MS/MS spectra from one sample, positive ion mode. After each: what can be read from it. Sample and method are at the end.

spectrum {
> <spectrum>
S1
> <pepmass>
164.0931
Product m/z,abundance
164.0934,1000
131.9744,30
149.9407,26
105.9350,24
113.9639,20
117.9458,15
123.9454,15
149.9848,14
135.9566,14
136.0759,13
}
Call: Best ion formula, uncertain: C7H10N5+. Retention time: 164 s.

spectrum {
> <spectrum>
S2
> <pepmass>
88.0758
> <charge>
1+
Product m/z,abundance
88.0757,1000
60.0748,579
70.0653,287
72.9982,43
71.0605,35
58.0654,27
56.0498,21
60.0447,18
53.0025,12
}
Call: Precursor loses H2O to 70.0653. Low-mass fragments fit 70.0653 C4H8N+. Commonly read as 70.0653 (proline immonium), though other structures fit. No formula scored well. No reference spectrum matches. Retention time: 118 s.

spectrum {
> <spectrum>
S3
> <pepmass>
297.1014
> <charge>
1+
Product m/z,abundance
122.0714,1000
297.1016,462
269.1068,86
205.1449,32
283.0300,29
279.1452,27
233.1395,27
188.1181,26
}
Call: Best ion formula, uncertain: C12H17N4O3S+. Retention time: 202 s.
Annotated peaks: 122.0714 C6H8N3+ | 269.1068 C11H17N4O2S+ (CO lost) | 297.1016 C12H17N4O3S+ precursor

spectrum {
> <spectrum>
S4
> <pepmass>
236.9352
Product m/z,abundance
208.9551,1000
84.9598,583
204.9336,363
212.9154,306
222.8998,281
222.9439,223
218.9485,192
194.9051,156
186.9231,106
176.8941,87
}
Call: Likely inorganic or metal-containing ion. Retention time: 112 s.

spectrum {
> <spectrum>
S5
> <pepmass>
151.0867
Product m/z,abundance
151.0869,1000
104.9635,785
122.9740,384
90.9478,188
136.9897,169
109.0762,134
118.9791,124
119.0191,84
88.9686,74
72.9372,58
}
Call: Best ion formula, uncertain: C8H11N2O+. This ion alone may not settle the call. Much of the strong signal is not assigned to this ion. Retention time: 176 s.

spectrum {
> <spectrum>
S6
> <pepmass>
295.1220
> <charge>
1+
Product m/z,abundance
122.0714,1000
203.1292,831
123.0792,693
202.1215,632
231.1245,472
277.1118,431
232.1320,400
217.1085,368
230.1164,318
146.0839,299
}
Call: Precursor loses H2O to 277.1118. Candidate ion formulas, none certain: C13H19N4O2S+ (score 0.80, explains 100%). If right, neutral C13H18N4O2S, [M+H]+. If C13H19N4O2S+: main product ions: 277.1118 C13H17N4OS+, 231.1245 C12H15N4O+, 217.1085 C11H13N4O+, 203.1292 C11H15N4+, 122.0714 C6H8N3+. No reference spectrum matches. Retention time: 177 s.

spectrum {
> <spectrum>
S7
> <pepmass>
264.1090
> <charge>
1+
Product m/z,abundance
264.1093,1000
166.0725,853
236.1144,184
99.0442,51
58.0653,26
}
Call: C11H14N5O3+; most likely C11H13N5O3 as [M+H]+. No structure assigned. Retention time: 189 s.
Annotated peaks: 99.0442 C5H7O2+ | 166.0725 C6H8N5O+ (C5H6O2 lost) | 236.1144 C10H14N5O2+ (CO lost) | 264.1093 C11H14N5O3+ precursor

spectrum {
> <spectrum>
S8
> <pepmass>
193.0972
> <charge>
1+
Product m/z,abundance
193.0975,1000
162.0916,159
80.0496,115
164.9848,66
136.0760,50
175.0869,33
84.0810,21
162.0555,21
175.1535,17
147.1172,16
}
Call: C10H13N2O2+; most likely C10H12N2O2 as [M+H]+. No structure assigned. Retention time: 150 s.

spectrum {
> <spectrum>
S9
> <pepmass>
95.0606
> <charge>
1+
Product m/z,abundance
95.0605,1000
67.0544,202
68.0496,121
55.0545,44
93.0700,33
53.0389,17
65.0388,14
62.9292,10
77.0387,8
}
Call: Composition C5H7N2+; not identified further. Retention time: 152 s.

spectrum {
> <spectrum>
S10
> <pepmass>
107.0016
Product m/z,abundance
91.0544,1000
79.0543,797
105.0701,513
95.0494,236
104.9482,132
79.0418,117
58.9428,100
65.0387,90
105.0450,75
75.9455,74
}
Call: No formula scored well. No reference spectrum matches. Retention time: 184 s.

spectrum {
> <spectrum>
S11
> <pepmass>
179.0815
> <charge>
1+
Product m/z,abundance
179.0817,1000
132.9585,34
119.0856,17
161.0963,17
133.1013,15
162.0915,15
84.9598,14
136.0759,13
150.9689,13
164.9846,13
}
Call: Best ion formula, uncertain: C9H11N2O2+. Retention time: 176 s.

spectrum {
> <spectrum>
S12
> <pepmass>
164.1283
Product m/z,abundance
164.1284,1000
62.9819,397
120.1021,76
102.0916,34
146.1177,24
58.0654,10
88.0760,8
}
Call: Best ion formula, uncertain: C7H18NO3+. Retention time: 117 s.

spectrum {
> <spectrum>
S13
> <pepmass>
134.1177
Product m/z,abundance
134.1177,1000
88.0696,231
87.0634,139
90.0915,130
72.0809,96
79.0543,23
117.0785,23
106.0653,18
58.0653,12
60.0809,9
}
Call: C6H16NO2+; most likely C6H16NO2 as [M]+. No structure assigned. Retention time: 117 s.

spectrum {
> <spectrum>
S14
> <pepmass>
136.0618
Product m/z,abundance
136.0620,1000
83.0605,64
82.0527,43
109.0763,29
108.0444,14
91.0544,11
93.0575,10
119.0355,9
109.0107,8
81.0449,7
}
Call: Composition C5H6N5+; not identified further. Retention time: 132 s.

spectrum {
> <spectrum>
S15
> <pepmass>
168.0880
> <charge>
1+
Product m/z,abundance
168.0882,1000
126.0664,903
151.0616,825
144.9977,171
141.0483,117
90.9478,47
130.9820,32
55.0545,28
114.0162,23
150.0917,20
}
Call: Best ion formula, uncertain: C6H10N5O+. The call may need more than this one scan. Retention time: 190 s.
Annotated peaks: 126.0664 C5H8N3O+ (CH2N2 lost) | 151.0616 C6H7N4O+ (NH3 lost) | 168.0882 C6H10N5O+ precursor

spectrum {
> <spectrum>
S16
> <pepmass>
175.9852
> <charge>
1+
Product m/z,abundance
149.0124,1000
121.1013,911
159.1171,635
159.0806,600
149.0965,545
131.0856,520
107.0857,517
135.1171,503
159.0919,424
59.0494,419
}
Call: Likely inorganic or metal-containing ion. A better scan would help confirm this. Retention time: 171 s.

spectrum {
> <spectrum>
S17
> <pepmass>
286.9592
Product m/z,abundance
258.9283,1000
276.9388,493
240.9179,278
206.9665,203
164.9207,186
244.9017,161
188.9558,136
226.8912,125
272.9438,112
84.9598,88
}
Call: Likely inorganic or metal-containing ion. Retention time: 111 s.

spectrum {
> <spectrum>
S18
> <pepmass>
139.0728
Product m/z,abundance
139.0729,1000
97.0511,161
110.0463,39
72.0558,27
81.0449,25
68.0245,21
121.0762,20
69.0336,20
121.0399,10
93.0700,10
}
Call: Best ion formula, uncertain: C4H7N6+. Retention time: 148 s.
Chance of each structure for C4H6N6 [M+H]+: 6-(methylideneamino)-1,3,5-triazine-2,4-diamine, C=Nc1nc(N)nc(N)n1, p=0.34 | 5,6-diiminopyrimidine-2,4-diamine, N=C1N=C(N)N=C(N)C1=N, p=0.14 | N=c1nc(N)nc2n1CN2 (in silico), p=0.04 | not listed, p=0.48

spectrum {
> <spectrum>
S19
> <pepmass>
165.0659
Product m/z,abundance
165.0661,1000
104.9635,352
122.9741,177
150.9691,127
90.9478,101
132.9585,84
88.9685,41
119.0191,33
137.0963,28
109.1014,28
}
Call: No formula scored well. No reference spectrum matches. Retention time: 167 s.

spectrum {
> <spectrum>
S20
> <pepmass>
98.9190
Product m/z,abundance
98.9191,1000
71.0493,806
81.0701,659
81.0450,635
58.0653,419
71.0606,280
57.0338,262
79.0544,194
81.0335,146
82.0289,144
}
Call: No formula scored well. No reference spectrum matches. Retention time: 116 s.

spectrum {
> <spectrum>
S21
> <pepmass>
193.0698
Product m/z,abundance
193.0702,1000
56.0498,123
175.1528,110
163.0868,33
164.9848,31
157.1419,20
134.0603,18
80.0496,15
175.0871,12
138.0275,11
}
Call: Low-mass fragments fit 56.0498 C3H6N+. No formula scored well. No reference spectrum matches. Retention time: 136 s.

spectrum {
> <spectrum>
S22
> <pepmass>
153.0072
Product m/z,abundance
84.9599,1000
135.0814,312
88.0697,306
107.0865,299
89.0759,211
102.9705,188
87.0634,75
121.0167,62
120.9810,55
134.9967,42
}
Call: No formula scored well. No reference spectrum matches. Retention time: 116 s.

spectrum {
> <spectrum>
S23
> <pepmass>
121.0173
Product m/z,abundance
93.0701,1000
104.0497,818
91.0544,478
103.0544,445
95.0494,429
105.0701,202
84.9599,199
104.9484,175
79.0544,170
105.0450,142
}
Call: No formula scored well. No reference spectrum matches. Retention time: 212 s.

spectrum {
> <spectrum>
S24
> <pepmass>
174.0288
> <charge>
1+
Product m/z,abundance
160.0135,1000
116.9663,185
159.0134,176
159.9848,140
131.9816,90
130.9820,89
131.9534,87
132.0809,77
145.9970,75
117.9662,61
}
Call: No formula scored well. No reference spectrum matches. Retention time: 168 s.

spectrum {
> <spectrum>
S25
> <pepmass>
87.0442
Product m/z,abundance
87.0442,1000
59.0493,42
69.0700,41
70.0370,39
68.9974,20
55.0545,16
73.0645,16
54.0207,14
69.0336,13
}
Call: C4H7O2+; most likely C4H6O2 as [M+H]+. No structure assigned. Retention time: 183 s.

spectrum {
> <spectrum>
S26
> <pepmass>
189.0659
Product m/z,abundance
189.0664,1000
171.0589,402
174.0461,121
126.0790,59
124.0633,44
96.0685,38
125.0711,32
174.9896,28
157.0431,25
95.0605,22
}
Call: Best ion formula, uncertain: C10H9N2O2+. Retention time: 200 s.

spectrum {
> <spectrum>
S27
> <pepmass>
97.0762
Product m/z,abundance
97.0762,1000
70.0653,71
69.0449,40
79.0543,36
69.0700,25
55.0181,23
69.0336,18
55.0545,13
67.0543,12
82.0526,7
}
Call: C5H9N2+; most likely C5H8N2 as [M+H]+. No structure assigned. Retention time: 170 s.
Annotated peaks: 55.0545 C4H7+ (CH2N2 lost) | 69.0449 C3H5N2+ (C2H4 lost) | 70.0653 C4H8N+ (HCN lost) | 97.0762 C5H9N2+ precursor
Chance of each structure for C5H8N2 [M+H]+: pyrrolidine-2-carbonitrile, N#CC1CCCN1, p=0.30 | not listed, p=0.70

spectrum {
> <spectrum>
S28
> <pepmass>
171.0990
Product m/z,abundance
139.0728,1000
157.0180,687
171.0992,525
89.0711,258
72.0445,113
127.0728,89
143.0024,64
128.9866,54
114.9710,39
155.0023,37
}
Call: C5H11N6O+; most likely C5H10N6O as [M+H]+. No structure assigned. The call may need more than this one scan. Retention time: 148 s.
Annotated peaks: 89.0711 C3H9N2O+ (C2H2N4 lost) | 171.0992 C5H11N6O+ precursor
Chance of each structure for C5H10N6O [M+H]+: 2-N-(methoxymethyl)-1,3,5-triazine-2,4,6-triamine, COCNc1nc(N)nc(N)n1, p=0.33 | not listed, p=0.67

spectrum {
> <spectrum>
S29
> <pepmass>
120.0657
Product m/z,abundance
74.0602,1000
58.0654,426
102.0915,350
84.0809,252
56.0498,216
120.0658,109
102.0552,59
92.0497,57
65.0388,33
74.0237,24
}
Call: Precursor loses CH2O2 to 74.0602, CH2O2 + H2O to 56.0498. Low-mass fragments fit 102.0552 C4H8NO2+, 74.0602 C3H8NO+, 58.0654 C3H8N+, 56.0498 C3H6N+. No formula scored well. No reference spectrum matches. Retention time: 116 s.

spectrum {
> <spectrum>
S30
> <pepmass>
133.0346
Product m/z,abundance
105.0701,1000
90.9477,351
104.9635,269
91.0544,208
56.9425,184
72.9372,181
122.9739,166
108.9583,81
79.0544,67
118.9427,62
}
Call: No formula scored well. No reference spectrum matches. Retention time: 176 s.

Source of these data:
Instrument: Q Exactive HF
Study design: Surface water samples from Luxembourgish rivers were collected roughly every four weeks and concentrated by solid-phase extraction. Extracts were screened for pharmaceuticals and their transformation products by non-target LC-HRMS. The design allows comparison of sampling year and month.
Run details: method: LC-HRMS Q Exactive HF, positive mode; setting: river, Luxembourg monitoring; material: river surface water; extract: solid-phase extraction (HLB disk), acetonitrile/water 10:90
Dataset: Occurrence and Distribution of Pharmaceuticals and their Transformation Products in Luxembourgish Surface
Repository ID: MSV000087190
